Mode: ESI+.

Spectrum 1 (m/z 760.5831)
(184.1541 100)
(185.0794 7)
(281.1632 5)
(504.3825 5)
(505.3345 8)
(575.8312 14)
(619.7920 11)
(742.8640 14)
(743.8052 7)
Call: Tentative composition C42H83NO8P+. This scan alone may not settle the call. Much of the strong signal is not assigned to this ion. Eluted at 41.1 min.

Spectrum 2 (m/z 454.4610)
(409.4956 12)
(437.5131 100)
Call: Tentative composition C29H60NO2+. This scan alone may not settle the call. Much of the strong signal is not assigned to this ion. Eluted at 40.5 min.

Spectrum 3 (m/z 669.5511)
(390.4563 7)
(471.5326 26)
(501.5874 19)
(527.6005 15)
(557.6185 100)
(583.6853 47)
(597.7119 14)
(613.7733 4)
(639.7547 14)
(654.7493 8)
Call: Likely inorganic or metal-containing ion. Estimated probability 0.80. Eluted at 40.9 min.

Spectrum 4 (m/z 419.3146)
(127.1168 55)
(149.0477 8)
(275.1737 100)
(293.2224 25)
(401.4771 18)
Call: Tentative composition C26H43O4+. This scan alone may not settle the call. Much of the strong signal is not assigned to this ion. Eluted at 41.3 min.

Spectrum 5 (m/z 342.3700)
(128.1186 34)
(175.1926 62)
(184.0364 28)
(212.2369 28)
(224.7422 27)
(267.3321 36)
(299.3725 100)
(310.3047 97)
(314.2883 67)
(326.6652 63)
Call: Tentative composition C22H48NO+. This scan alone may not settle the call. Much of the strong signal is not assigned to this ion. Eluted at 41.1 min.

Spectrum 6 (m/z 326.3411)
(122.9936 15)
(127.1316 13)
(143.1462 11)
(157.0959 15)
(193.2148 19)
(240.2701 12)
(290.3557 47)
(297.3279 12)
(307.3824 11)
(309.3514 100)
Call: Tentative composition C21H44NO+. This scan alone may not settle the call. Much of the strong signal is not assigned to this ion. Eluted at 40.2 min.

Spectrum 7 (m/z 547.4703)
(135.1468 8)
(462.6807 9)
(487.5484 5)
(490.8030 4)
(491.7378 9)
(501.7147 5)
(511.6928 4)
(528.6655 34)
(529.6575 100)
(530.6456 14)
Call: Ion formula C35H63O4+; adduct and structure open. This scan alone may not settle the call. Much of the strong signal is not assigned to this ion. Eluted at 41.1 min.

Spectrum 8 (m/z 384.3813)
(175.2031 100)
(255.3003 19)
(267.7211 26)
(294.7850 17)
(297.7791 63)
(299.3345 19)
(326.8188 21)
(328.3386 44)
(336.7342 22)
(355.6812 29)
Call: Tentative composition C24H50NO2+. This scan alone may not settle the call. Much of the strong signal is not assigned to this ion. Eluted at 40.6 min.

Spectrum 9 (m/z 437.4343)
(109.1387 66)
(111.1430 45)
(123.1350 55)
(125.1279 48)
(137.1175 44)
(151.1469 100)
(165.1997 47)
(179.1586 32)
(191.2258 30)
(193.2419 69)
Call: Ion formula C29H57O2+; adduct and structure open. This scan alone may not settle the call. Much of the strong signal is not assigned to this ion. Eluted at 40.2 min.

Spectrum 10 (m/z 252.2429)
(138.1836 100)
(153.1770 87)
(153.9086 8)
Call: Ion formula C15H30N3+; adduct and structure open. This scan alone may not settle the call. Much of the strong signal is not assigned to this ion. Eluted at 40.3 min.

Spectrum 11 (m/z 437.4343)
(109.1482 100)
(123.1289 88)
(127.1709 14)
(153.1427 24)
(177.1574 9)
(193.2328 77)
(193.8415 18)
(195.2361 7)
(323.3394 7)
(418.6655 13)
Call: Ion formula C29H57O2+; adduct and structure open. This scan alone may not settle the call. Much of the strong signal is not assigned to this ion. Eluted at 41.3 min.

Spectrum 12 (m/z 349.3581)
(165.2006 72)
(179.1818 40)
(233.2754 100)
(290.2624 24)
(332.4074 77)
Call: Tentative composition C23H45N2+. This scan alone may not settle the call. Much of the strong signal is not assigned to this ion. Eluted at 40.2 min.

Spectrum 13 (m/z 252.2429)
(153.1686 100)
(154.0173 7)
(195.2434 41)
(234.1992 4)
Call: Ion formula C15H30N3+; adduct and structure open. This scan alone may not settle the call. Much of the strong signal is not assigned to this ion. Eluted at 41.3 min.

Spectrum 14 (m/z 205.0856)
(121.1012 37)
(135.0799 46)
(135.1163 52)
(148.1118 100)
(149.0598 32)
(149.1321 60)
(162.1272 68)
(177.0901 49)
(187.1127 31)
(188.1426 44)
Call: Tentative composition C12H13O3+. The call may need more than this one scan. Eluted at 40.4 min.

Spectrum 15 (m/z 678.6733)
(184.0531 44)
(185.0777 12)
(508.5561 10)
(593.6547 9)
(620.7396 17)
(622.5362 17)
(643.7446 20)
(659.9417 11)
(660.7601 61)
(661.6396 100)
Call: Tentative composition C44H88NO3+. Eluted at 40.9 min.

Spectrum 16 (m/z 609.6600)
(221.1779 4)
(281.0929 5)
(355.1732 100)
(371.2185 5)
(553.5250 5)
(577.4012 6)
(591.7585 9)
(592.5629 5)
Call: Likely siloxane background ion. This scan alone may not settle the call. Estimated probability 0.93. Eluted at 40.7 min.

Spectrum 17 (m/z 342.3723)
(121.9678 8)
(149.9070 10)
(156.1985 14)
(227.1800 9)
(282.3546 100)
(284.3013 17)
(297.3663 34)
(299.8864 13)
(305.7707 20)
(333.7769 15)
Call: Tentative composition C22H48NO+. This scan alone may not settle the call. Much of the strong signal is not assigned to this ion. Eluted at 40.0 min.

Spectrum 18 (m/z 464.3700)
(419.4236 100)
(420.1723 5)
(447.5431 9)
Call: Tentative composition C28H50NO4+. This scan alone may not settle the call. Much of the strong signal is not assigned to this ion. Eluted at 40.1 min.

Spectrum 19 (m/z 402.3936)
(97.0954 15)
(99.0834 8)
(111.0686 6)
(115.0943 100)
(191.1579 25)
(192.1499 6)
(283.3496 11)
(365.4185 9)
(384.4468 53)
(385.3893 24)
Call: Tentative composition C24H52NO3+. This scan alone may not settle the call. Eluted at 40.0 min.

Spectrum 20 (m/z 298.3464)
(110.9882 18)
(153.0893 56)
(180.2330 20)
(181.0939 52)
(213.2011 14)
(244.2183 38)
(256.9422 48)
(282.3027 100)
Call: Tentative composition C20H44N+. Much of the strong signal is not assigned to this ion. Eluted at 40.8 min.

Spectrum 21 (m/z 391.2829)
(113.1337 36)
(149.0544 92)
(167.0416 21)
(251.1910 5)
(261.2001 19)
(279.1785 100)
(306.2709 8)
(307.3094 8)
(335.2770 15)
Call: Tentative composition C24H39O4+. Much of the strong signal is not assigned to this ion. Eluted at 41.1 min.

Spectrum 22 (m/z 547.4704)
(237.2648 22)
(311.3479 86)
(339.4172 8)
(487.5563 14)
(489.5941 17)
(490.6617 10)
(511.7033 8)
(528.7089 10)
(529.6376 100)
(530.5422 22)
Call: Ion formula C35H63O4+; adduct and structure open. This scan alone may not settle the call. Much of the strong signal is not assigned to this ion. Eluted at 40.1 min.

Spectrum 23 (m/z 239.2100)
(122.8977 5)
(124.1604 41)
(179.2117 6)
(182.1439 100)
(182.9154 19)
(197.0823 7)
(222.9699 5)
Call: Ion formula C14H27N2O+; adduct and structure open. This scan alone may not settle the call. Much of the strong signal is not assigned to this ion. Eluted at 40.4 min.

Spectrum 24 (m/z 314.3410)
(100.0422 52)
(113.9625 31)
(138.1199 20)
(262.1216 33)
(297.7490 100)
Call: Tentative composition C20H44NO+. Much of the strong signal is not assigned to this ion. Eluted at 40.1 min.

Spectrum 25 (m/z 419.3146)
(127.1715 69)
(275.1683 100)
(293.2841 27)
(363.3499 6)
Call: Tentative composition C26H43O4+. Much of the strong signal is not assigned to this ion. Eluted at 40.2 min.

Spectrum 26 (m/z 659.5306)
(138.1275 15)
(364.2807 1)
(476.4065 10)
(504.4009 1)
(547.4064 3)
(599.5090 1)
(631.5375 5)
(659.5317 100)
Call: Likely inorganic or metal-containing ion. This scan alone may not settle the call. Estimated probability 0.71. Eluted at 40.3 min.

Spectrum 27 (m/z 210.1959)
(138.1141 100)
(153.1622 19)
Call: C12H24N3+; most likely C12H23N3 as [M+H]+. No structure assigned. This scan alone may not settle the call. Estimated probability 0.79. Eluted at 40.9 min.

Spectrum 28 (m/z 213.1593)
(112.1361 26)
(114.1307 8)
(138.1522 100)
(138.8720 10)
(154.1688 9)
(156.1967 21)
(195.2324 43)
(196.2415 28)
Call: Tentative composition C11H21N2O2+. This scan alone may not settle the call. Much of the strong signal is not assigned to this ion. Eluted at 40.4 min.

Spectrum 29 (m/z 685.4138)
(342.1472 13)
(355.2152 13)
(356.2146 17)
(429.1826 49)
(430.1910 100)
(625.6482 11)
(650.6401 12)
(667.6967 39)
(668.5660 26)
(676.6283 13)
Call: Likely siloxane background ion. This scan alone may not settle the call. Estimated probability 0.93. Eluted at 40.3 min.

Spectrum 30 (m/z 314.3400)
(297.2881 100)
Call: Tentative composition C20H44NO+. This scan alone may not settle the call. Much of the strong signal is not assigned to this ion. Eluted at 41.2 min.

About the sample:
Species: Homo sapiens
Acquired on: LTQ Orbitrap Velos
Study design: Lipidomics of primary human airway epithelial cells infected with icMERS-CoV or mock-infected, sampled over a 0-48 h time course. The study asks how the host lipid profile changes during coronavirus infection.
Run details: material: primary human airway epithelial cells; treatment: icMERS-CoV infection; time: 48 h; method: lipidomics LC-MS/MS positive mode, HSS T3 column, LTQ Orbitrap Velos
Study: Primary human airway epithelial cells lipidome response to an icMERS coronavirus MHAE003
